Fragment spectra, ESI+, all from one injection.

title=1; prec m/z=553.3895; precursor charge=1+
553.3912 ... 443 "C30H58NaO5S+ (precursor)"
355.0700 ... 29
314.1833 ... 191
313.1801 ... 999 "C15H30NaO3S+"
263.1980 ... 48 "C15H28NaO2+"
89.0597 ... 29
//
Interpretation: Ion C30H58NaO5S+, likely [M+Na]+ of C30H58O5S; structure open. Estimated probability 0.70. It comes off at 673 s.
Chance of each structure for C30H58O5S [M+Na]+: Didodecyl 3,3'-sulphinylbispropionate, CCCCCCCCCCCCOC(=O)CC[S+]([O-])CCC(=O)OCCCCCCCCCCCC, p=37%; something else, p=63%

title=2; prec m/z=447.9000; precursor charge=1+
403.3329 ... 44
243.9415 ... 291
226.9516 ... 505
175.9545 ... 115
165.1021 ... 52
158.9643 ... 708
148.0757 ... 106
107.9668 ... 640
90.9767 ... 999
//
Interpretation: Likely inorganic or metal-containing ion. Estimated probability 0.80. It comes off at 680 s.

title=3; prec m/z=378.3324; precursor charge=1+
378.3347 ... 999 "C22H45NNaO2+ (precursor)"
179.0914 ... 84
161.0809 ... 30
158.9643 ... 67
157.1420 ... 275
156.1385 ... 635 "C9H18NO+"
151.0966 ... 140
133.0854 ... 21
107.9669 ... 121
101.0792 ... 20
100.0758 ... 114 "C5H10NO+"
90.9767 ... 120
89.0598 ... 84
85.1013 ... 78 "C6H13+"
//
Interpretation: Best ion formula, uncertain: C22H45NNaO2+. Another ion of the same compound would help confirm this. Estimated probability 0.79. It comes off at 671 s.

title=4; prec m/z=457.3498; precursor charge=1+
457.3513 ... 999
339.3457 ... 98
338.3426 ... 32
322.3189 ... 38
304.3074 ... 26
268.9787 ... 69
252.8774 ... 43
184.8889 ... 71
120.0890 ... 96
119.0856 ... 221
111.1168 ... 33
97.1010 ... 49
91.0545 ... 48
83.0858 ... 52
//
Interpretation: Composition C24H50NaO6+; not identified further. Another ion of the same compound would help confirm this. It comes off at 678 s.

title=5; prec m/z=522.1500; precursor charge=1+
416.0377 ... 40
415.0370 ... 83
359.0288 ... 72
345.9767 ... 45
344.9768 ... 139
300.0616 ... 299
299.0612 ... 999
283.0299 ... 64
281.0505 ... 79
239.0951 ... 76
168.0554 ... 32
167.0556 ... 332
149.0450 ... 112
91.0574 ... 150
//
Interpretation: Likely siloxane background ion. Estimated probability 0.95. It comes off at 680 s.

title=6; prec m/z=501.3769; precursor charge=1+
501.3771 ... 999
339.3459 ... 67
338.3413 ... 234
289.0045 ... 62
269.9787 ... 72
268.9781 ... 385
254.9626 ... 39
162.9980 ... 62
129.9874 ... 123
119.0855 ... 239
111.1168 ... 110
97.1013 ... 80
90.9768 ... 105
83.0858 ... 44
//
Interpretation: Best ion formula, uncertain: C26H54NaO7+. Another ion of the same compound would help confirm this. It comes off at 681 s.

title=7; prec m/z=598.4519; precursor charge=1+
598.4542 ... 216 "C30H64NO10+ (precursor)"
447.3481 ... 66
371.2274 ... 178 "C16H35O9+"
226.9518 ... 548
205.1076 ... 98 "C9H17O5+"
177.1121 ... 271 "C8H17O4+"
158.9642 ... 420
133.0859 ... 584 "C6H13O3+"
131.0337 ... 94 "C5H7O4+"
117.0909 ... 77 "C6H13O2+"
90.9767 ... 405
89.0598 ... 999 "C4H9O2+"
87.0442 ... 106 "C4H7O2+"
85.1013 ... 258 "C6H13+"
//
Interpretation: Ion C30H64NO10+, likely [M+NH4]+ of C30H60O10; structure open. Likely class: Carboxylic acids and derivatives. Estimated probability 0.87. It comes off at 671 s.

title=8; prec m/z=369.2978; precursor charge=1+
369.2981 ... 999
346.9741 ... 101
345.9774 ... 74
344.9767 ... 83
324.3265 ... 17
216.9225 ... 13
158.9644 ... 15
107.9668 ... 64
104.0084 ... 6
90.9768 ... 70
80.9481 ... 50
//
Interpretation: Composition C20H42NaO4+; not identified further. Another ion of the same compound would help confirm this. It comes off at 679 s.

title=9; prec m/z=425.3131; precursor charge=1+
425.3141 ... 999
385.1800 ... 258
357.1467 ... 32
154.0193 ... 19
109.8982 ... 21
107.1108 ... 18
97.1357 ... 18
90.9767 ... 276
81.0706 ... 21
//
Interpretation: Composition C25H42N2NaO2+; not identified further. Another ion of the same compound would help confirm this. It comes off at 681 s.

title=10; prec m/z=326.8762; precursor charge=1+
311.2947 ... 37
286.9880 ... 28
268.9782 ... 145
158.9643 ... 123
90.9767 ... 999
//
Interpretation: Probably not a sample metabolite as such: salt cluster ion, C2H4O4Cl2F3Na3K+. Estimated probability 0.97. It comes off at 677 s.

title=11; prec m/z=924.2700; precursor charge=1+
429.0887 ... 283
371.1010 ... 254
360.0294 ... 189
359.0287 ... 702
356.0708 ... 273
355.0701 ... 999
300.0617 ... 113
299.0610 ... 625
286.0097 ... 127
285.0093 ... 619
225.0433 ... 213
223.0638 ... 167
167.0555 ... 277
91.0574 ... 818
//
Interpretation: Likely siloxane background ion. Estimated probability 0.95. It comes off at 670 s.

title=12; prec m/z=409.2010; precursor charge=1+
409.2025 ... 63 "C18H37N2O2S3+ (precursor)"
195.1228 ... 21
172.1156 ... 47 "C9H18NS+"
157.1419 ... 124
156.1384 ... 999 "C9H18NO+"
100.0757 ... 155 "C5H10NO+"
89.0599 ... 20
//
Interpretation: Best ion formula, uncertain: C18H37N2O2S3+. This scan alone may not settle the call. Estimated probability 0.70. It comes off at 674 s.
Chance of each structure for C18H36N2O2S3 [M+H]+: CCCCN(CCCC)C(=S)OSOC(=S)N(CCCC)CCCC (in silico), p=10%; something else, p=90%

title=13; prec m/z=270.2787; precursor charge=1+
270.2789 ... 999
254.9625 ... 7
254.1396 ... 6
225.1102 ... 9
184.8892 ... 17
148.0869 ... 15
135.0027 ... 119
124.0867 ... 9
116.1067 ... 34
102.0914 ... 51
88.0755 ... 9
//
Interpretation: Ion C17H36NO+, likely [M+H]+ of C17H35NO; structure open. It comes off at 680 s.

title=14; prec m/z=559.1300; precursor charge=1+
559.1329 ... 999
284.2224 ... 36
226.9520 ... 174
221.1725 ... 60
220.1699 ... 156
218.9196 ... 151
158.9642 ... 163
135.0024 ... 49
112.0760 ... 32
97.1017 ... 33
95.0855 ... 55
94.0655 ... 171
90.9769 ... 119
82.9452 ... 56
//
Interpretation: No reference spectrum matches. Formula: undetermined. It comes off at 672 s.

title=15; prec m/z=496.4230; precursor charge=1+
479.3917 ... 93 "C26H55O7+ (NH3 lost)"
371.1630 ... 158
283.1747 ... 122 "C12H27O7+"
243.9411 ... 60
177.1122 ... 110
172.1413 ... 122
172.1151 ... 136
171.1381 ... 999 "C10H19O2+"
133.0859 ... 299
107.9667 ... 280
104.0706 ... 109
90.9769 ... 131
89.0598 ... 570
85.1014 ... 65 "C6H13+"
//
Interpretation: Ion C26H58NO7+, likely [M+NH4]+ of C26H54O7; structure open. This scan alone may not settle the call. Estimated probability 0.90. It comes off at 681 s.
Chance of each structure for C26H54O7 [M+NH4]+: 3,6,9,12,15,18-Hexaoxadotriacontan-1-ol, CCCCCCCCCCCCCCOCCOCCOCCOCCOCCOCCO, p=22%; something else, p=78%

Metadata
Acquired on: Q Exactive
Study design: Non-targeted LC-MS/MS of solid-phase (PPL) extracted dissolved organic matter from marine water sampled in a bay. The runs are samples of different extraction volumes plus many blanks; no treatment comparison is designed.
Method: positive mode
Run type: blank
Project: Marine DOM Hawaii K-Bay Survey
Keywords: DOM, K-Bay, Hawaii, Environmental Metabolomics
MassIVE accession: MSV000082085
